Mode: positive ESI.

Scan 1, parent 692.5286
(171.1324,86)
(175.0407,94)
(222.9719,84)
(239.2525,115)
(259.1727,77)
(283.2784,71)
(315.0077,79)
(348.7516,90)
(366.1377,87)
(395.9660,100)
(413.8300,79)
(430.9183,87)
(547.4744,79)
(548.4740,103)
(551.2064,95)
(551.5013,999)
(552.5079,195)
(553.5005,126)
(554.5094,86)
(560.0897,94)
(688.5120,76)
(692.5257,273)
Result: Probably PE 32:0, C37H74NO8P, as [M+H]+. Confidence 0.78. Retention time: 7.5 min.
Peak formulas, by exact mass: 547.4744 = C35H63O4+; 551.5013 = C35H67O4+; 692.5257 = precursor

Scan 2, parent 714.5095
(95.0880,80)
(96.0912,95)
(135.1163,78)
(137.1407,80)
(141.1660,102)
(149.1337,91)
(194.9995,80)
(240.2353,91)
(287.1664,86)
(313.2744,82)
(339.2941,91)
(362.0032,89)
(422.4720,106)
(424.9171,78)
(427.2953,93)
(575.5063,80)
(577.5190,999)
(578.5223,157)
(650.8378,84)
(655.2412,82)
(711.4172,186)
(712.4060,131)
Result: Probably PE 32:0, C37H74NO8P, as [M+Na]+. This ion alone may not settle the call. Confidence 0.72. Retention time: 7.5 min.
Peak formulas, by exact mass: 135.1163 = C10H15+; 313.2744 = C19H37O3+; 422.4720 = C29H60N+

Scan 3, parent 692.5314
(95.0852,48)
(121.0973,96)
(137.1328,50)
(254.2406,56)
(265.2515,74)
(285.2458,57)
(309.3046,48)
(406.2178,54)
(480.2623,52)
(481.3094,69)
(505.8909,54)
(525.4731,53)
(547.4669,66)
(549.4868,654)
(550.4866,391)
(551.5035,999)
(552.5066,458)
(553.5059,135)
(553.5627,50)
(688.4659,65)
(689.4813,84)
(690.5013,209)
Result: Likely inorganic or metal-containing ion. This scan alone may not settle the call. Confidence 0.71. Retention time: 8.5 min.

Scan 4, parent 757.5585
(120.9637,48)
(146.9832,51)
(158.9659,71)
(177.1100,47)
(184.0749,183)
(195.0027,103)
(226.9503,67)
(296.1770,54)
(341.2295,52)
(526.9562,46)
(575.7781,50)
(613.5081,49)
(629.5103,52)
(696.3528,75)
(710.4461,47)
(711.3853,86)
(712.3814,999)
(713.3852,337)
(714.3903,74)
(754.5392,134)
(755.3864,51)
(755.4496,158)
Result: Ion formula probably C42H79NO8P+. What was isolated is the M+1 isotope of that ion. Retention time: 11.4 min.

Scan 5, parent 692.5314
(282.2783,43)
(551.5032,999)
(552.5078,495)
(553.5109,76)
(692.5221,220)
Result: Likely inorganic or metal-containing ion. Confidence 0.80. Retention time: 11.9 min.

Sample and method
Organism: Pseudomonas
Acquired on: maXis
Preparation in this study: Bacterial cultures extracted with ethyl acetate or methanol; LC-MS on a maXis qTOF.
Sample: extract: ethyl acetate
Title: Pseudomonas Isolates HumanLung CF
